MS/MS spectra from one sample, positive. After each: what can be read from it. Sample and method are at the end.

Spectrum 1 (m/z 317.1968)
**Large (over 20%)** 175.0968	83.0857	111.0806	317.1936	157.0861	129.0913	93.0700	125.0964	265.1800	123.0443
By mass alone: 157.0861 C8H13O3+, 129.0913 C7H13O2+, 125.0964 C8H13O+, 111.0806 C7H11O+, 93.0700 C7H9+, 83.0857 C6H11+. No formula scored well. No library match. RT 250 s.

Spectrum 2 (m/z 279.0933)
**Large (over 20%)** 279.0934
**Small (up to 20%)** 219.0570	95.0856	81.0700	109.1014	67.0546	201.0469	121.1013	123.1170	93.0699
The ion is C18H16OP+. RT 252 s.

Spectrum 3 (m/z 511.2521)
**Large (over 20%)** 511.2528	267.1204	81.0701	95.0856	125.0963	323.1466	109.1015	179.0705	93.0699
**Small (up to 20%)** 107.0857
Best ion formula, uncertain: C24H40NaO10+. Another ion of the same compound would help confirm this. Estimated probability 0.58. RT 243 s.
Assigned peaks: 511.2528: C24H40NaO10+ (precursor); 323.1466: C15H24NaO6+; 267.1204: C12H20NaO5+; 179.0705: C10H11O3+; 125.0963: C8H13O+; 109.1015: C8H13+; 107.0857: C8H11+; 95.0856: C7H11+; 93.0699: C7H9+; 81.0701: C6H9+

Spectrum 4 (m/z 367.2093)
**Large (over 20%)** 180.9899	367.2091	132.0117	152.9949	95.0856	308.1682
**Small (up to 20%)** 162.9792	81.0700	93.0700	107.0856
Best ion formula, uncertain: C18H32NaO6+. This scan alone may not settle the call. RT 251 s.

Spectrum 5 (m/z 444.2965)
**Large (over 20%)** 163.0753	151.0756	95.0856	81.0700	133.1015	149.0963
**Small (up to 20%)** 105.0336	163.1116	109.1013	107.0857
Likely formula C23H38O7 ([M+NH4]+, ion C23H42NO7+). This scan alone may not settle the call. Estimated probability 0.75. RT 256 s.
Assigned peaks: 163.1116: C11H15O+; 163.0753: C10H11O2+; 151.0756: C9H11O2+; 149.0963: C10H13O+; 133.1015: C10H13+; 109.1013: C8H13+; 107.0857: C8H11+; 105.0336: C7H5O+; 95.0856: C7H11+; 81.0700: C6H9+

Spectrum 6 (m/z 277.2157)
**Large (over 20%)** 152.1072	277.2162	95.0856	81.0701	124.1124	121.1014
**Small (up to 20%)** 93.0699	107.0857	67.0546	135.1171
The ion is C18H29O2+. Estimated probability 1.00. RT 242 s.
Assigned peaks: 277.2162: C18H29O2+ (precursor); 135.1171: C10H15+; 121.1014: C9H13+; 107.0857: C8H11+; 95.0856: C7H11+; 93.0699: C7H9+; 81.0701: C6H9+; 67.0546: C5H7+

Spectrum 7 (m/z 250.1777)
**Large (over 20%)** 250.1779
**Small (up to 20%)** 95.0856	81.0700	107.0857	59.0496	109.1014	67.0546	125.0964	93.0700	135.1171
[M+Na]+ of C13H25NO2; a weak lead is 13-aminotridec-8-enoic acid, NCCCCC=CCCCCCCC(=O)O or something close to it. Class: Fatty Acyls. Another ion of the same compound would help confirm this. Estimated probability 0.61. RT 248 s.
Assigned peaks: 250.1779: C13H25NNaO2+ (precursor); 135.1171: C10H15+; 125.0964: C8H13O+; 109.1014: C8H13+; 107.0857: C8H11+; 95.0856: C7H11+; 93.0700: C7H9+; 81.0700: C6H9+; 67.0546: C5H7+; 59.0496: C3H7O+

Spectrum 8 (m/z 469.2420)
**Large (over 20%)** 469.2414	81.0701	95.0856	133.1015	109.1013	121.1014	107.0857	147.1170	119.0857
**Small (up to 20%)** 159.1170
Best ion formula, uncertain: C22H38NaO9+. This scan alone may not settle the call. Estimated probability 0.67. RT 255 s.
Assigned peaks: 469.2414: C22H38NaO9+ (precursor); 159.1170: C12H15+; 147.1170: C11H15+; 133.1015: C10H13+; 121.1014: C9H13+; 119.0857: C9H11+; 109.1013: C8H13+; 107.0857: C8H11+; 95.0856: C7H11+; 81.0701: C6H9+

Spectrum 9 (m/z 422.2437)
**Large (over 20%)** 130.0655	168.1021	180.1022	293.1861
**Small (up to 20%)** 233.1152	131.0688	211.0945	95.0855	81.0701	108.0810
Likely formula C25H31N3O3 ([M+H]+, ion C25H32N3O3+). Estimated probability 0.85. RT 256 s.
Assigned peaks: 293.1861: C16H25N2O3+; 233.1152: C12H15N3O2+•; 180.1022: C10H14NO2+; 168.1021: C9H14NO2+; 130.0655: C9H8N+; 108.0810: C7H10N+; 95.0855: C7H11+; 81.0701: C6H9+

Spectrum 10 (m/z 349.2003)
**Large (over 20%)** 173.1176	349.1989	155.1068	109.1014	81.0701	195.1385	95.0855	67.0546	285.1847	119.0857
Best ion formula, uncertain: C18H30NaO5+. Estimated probability 0.67. RT 254 s.
Assigned peaks: 349.1989: C18H30NaO5+ (precursor); 195.1385: C12H19O2+; 173.1176: C9H17O3+; 155.1068: C9H15O2+; 119.0857: C9H11+; 109.1014: C8H13+; 95.0855: C7H11+; 81.0701: C6H9+; 67.0546: C5H7+

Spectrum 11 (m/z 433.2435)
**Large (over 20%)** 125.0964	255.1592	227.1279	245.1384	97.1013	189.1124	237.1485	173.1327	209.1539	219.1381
Best ion formula, uncertain: C21H37O9+. Estimated probability 0.57. RT 240 s.
Assigned peaks: 255.1592: C14H23O4+; 245.1384: C12H21O5+; 237.1485: C14H21O3+; 227.1279: C12H19O4+; 219.1381: C14H19O2+; 209.1539: C13H21O2+; 189.1124: C9H17O4+; 173.1327: C13H17+; 125.0964: C8H13O+; 97.1013: C7H13+

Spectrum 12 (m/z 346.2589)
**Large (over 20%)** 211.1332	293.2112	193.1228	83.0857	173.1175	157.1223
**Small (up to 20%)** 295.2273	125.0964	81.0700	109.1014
Likely formula C18H32O5 ([M+NH4]+, ion C18H36NO5+). Estimated probability 0.98. RT 247 s.
Assigned peaks: 293.2112: C18H29O3+ (loss of 2 H2O + NH3); 173.1175: C9H17O3+; 157.1223: C9H17O2+; 125.0964: C8H13O+; 109.1014: C8H13+; 83.0857: C6H11+; 81.0700: C6H9+

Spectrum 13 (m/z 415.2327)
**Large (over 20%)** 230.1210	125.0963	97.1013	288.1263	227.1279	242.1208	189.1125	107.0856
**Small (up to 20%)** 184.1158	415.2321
The ion is C21H35O8+. This scan alone may not settle the call. Estimated probability 0.92. RT 240 s.
Assigned peaks: 415.2321: C21H35O8+ (precursor); 227.1279: C12H19O4+; 189.1125: C9H17O4+; 125.0963: C8H13O+; 107.0856: C8H11+; 97.1013: C7H13+

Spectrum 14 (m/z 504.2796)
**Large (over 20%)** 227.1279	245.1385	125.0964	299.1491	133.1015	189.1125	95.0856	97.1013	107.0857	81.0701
Formula candidates: C24H42NO10+, score 0.76. Top candidate: [M+NH4]+ of C24H38O10. Assuming C24H42NO10+: fragments: 299.1491 C15H23O6+, 245.1385 C12H21O5+, 227.1279 C12H19O4+, 189.1125 C9H17O4+, 133.1015 C10H13+, 125.0964 C8H13O+, 107.0857 C8H11+, 97.1013 C7H13+, 95.0856 C7H11+, 81.0701 C6H9+. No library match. RT 250 s.

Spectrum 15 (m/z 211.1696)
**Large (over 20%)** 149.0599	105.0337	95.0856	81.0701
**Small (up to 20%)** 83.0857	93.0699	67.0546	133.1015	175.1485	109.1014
Likely formula C13H22O2 ([M+H]+, ion C13H23O2+). Estimated probability 0.86. RT 250 s.
Assigned peaks: 175.1485: C13H19+ (loss of 2 H2O); 133.1015: C10H13+ (loss of C3H10O2); 109.1014: C8H13+; 95.0856: C7H11+; 93.0699: C7H9+; 83.0857: C6H11+; 81.0701: C6H9+; 67.0546: C5H7+

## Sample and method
Sample origin: Homo sapiens
MS platform: Q Exactive
Study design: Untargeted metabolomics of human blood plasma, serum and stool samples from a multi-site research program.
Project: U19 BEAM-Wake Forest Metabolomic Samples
Keywords: Serum, Plasma, Fecal
Repository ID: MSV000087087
